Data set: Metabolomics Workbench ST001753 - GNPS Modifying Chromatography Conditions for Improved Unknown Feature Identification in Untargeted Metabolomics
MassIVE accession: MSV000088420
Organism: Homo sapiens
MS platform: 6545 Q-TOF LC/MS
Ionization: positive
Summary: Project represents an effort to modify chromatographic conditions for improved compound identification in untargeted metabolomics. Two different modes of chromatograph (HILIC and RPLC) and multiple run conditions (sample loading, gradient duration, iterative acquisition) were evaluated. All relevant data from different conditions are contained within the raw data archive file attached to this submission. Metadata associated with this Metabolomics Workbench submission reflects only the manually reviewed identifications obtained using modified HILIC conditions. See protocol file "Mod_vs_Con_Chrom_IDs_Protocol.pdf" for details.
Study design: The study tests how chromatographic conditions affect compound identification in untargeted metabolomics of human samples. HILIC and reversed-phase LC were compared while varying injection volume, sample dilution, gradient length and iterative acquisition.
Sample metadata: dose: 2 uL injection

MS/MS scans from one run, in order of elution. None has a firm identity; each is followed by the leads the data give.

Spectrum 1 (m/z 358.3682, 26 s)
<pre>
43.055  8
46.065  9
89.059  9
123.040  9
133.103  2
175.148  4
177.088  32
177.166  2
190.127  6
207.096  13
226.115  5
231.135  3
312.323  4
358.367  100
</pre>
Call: Fragments with one fitting formula: 89.059 C4H9O2+, 46.065 C2H8N+, 43.055 C3H7+.

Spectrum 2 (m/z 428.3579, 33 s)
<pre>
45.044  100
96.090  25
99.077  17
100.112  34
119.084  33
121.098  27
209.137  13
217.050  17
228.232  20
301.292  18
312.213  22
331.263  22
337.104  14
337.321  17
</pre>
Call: Fragments with one fitting formula: 100.112 C6H14N+.

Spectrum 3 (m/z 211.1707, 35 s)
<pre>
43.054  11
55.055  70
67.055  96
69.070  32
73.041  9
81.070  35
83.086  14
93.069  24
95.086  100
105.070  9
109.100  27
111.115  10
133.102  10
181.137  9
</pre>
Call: Fragments with one fitting formula: 95.086 C7H11+, 93.069 C7H9+, 83.086 C6H11+, 81.070 C6H9+, 69.070 C5H9+, 67.055 C5H7+, 55.055 C4H7+, 43.054 C3H7+.

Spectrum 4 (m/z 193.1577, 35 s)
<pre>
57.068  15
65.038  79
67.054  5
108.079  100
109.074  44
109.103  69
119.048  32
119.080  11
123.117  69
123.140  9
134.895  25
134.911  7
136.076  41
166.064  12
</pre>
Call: Fragments with one fitting formula: 123.117 C9H15+, 65.038 C5H5+.

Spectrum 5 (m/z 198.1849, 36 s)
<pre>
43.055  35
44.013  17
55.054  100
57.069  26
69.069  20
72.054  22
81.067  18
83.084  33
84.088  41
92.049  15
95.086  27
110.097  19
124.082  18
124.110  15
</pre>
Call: Ion formula C12H24NO+; adduct and structure open.

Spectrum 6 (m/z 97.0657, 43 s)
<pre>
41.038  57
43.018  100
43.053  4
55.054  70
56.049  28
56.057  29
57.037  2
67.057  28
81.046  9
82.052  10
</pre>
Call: Mass differences fit C2H2O to 55.054. Fragments with one fitting formula: 55.054 C4H7+, 43.018 C2H3O+, 41.038 C3H5+.

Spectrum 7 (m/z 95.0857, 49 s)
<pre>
41.039  34 C3H5+
51.022  3
53.038  10 C4H5+
55.018  6
55.054  100 C4H7+
67.029  6
67.055  33
68.049  3
77.037  8
78.032  17
79.053  11 C6H7+
80.047  10
93.068  5
95.082  9
</pre>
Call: Ion formula C7H11+; adduct and structure open. This scan alone may not settle the call.

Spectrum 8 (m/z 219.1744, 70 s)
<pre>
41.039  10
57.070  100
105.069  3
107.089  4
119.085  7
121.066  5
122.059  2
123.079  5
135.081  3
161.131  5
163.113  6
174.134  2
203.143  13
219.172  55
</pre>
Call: Formula candidates: C15H23O+ 0.53. If C15H23O+: assigned ions: 203.143 C14H19O+, 163.113 C11H15O+, 119.085 C9H11+, 57.070 C4H9+, 41.039 C3H5+.

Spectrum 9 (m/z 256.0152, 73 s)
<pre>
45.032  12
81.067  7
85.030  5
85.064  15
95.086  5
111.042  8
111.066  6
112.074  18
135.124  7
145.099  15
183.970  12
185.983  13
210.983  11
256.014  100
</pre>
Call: Ion formula probably C9H8Cl2N5+.

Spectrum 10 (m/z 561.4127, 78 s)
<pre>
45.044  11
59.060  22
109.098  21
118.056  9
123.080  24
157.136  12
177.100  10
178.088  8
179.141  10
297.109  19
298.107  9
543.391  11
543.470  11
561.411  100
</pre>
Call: Fragments with one fitting formula: 123.080 C8H11O+, 59.060 C2H7N2+.

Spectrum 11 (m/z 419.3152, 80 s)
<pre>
43.054  17 C3H7+
56.057  7
57.070  53 C4H9+
71.086  79 C5H11+
85.101  50 C6H13+
99.043  8
111.080  5 C7H11O+
149.022  100 C8H5O3+
151.110  6
167.034  7 C8H7O4+
193.103  5
253.100  5
275.198  5
374.093  5
</pre>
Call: Likely formula C26H42O4 ([M+H]+, ion C26H43O4+). Class: Benzene and substituted derivatives.
Possible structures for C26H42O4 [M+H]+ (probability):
- Diisononyl phthalate, CC(C)CCCCCCOC(=O)c1ccccc1C(=O)OCCCCCCC(C)C 0.30
- Bis(3,5,5-trimethylhexyl) phthalate, CC(CCOC(=O)c1ccccc1C(=O)OCCC(C)CC(C)(C)C)CC(C)(C)C 0.05
- bis(2,4-dimethylheptyl) benzene-1,2-dicarboxylate, CCCC(C)CC(C)COC(=O)c1ccccc1C(=O)OCC(C)CC(C)CCC 0.03
- not listed 0.62

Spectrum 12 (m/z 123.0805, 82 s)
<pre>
41.039  29 C3H5+
43.018  24 C2H3O+
43.054  7 C3H7+
55.054  21 C4H7+
65.044  12
67.055  22 C5H7+
77.038  26 C6H5+
81.070  27 C6H9+
90.045  5
95.085  11 C7H11+
105.068  8
107.051  12
108.057  11 C7H8O+•
123.081  100 C8H11O+ (precursor)
</pre>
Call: Likely formula C8H10O ([M+H]+, ion C8H11O+).

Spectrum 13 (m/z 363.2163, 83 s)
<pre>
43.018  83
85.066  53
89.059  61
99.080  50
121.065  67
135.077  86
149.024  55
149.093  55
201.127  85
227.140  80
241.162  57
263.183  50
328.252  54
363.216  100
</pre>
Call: Likely formula C21H30O5 ([M+H]+, ion C21H31O5+).

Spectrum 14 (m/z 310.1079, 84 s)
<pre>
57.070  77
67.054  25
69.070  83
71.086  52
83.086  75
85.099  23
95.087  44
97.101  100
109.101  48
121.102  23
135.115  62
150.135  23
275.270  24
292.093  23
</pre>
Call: Formula candidates: C18H16NO4+ 0.34. Fragments with one fitting formula: 109.101 C8H13+, 97.101 C7H13+, 83.086 C6H11+, 71.086 C5H11+, 69.070 C5H9+, 67.054 C5H7+, 57.070 C4H9+.

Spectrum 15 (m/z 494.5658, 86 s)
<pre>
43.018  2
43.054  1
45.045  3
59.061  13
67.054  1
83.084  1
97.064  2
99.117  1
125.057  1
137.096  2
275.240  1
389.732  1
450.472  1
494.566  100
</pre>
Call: Fragments with one fitting formula: 137.096 C9H13O+, 99.117 C7H15+, 67.054 C5H7+, 59.061 C2H7N2+, 43.054 C3H7+, 43.018 C2H3O+.

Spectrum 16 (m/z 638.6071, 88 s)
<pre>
43.055  3 C3H7+
59.062  6
67.053  4
79.054  4 C6H7+
83.084  4
252.161  2
283.263  28 C18H35O2+
285.165  3
297.274  2
311.293  14 C20H39O2+
312.302  3
582.237  3
582.412  2
638.607  100 C40H80NO4+ (precursor)
</pre>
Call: Ion formula probably C40H80NO4+.

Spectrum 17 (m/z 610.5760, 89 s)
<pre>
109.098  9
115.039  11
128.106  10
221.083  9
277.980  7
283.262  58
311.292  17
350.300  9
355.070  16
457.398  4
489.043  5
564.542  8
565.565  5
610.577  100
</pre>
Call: Ion formula probably C38H76NO4+.

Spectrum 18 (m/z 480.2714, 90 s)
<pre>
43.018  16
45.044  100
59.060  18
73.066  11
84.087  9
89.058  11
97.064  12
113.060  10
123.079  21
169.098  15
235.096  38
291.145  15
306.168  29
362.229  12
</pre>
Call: Fragments with one fitting formula: 113.060 C6H9O2+, 59.060 C2H7N2+, 43.018 C2H3O+.

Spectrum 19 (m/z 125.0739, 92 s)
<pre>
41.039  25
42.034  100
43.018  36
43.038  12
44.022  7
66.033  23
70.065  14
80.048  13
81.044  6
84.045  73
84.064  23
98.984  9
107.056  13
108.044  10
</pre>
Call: No annotation.

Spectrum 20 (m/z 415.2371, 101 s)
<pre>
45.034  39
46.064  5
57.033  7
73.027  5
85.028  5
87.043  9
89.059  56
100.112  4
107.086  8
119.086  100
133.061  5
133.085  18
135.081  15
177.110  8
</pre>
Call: Fragments with one fitting formula: 135.081 C9H11O+, 119.086 C9H11+, 89.059 C4H9O2+.

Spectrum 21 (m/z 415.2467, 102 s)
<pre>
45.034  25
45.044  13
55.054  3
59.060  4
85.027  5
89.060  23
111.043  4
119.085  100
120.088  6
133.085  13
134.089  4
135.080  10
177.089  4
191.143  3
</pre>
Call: Fragments with one fitting formula: 135.080 C9H11O+, 119.085 C9H11+, 89.060 C4H9O2+, 45.034 C2H5O+.

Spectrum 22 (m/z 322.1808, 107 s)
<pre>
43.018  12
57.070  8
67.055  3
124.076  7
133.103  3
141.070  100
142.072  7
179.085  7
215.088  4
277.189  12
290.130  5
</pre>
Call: Formula candidates: C21H24NO2+ 0.65. Top candidate: [M+H]+ of C21H23NO2. If C21H24NO2+: peaks explained: 179.085 C14H11+, 141.070 C11H9+, 124.076 C7H10NO+, 57.070 C4H9+, 43.018 C2H3O+.

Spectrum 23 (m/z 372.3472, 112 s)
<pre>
45.033  14 C2H5O+
45.046  7
59.048  8 C3H7O+
72.081  12 C4H10N+
73.066  11
89.060  13
149.134  7
176.083  7
178.031  8
207.133  9
283.231  10
283.263  100 C18H35O2+
295.059  8
372.348  58 C22H46NO3+ (precursor)
</pre>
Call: Ion formula probably C22H46NO3+.

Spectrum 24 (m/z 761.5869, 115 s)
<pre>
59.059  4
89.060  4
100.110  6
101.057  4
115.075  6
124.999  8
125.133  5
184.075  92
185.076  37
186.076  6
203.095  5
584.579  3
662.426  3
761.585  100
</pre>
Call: Probably PC 34:1, C42H82NO8P, as [M+H]+. The selected precursor is its M+1 isotope peak.

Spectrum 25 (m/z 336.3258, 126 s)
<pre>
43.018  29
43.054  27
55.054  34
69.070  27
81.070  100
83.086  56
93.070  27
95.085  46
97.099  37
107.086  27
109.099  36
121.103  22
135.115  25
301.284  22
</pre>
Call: Ion formula probably C22H42NO+.

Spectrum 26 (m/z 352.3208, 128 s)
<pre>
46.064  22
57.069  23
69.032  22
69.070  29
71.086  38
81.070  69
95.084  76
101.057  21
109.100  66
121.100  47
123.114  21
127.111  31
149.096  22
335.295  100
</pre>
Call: Ion formula C22H42NO2+; adduct and structure open.

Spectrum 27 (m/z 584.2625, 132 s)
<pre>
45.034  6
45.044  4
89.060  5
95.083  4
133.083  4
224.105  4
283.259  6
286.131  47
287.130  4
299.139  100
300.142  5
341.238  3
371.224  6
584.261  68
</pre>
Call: Fragments with one fitting formula: 89.060 C4H9O2+, 45.034 C2H5O+.

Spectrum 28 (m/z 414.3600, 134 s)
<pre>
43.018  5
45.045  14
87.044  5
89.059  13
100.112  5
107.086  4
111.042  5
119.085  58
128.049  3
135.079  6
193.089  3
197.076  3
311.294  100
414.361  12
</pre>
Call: Fragments with one fitting formula: 100.112 C6H14N+, 43.018 C2H3O+.

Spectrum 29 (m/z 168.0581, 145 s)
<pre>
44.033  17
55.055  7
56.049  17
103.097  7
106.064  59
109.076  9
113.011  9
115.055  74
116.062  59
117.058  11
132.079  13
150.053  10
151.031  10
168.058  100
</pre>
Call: Mass differences fit NH3 to 151.031. Fragments with one fitting formula: 115.055 C9H7+, 109.076 C6H9N2+.
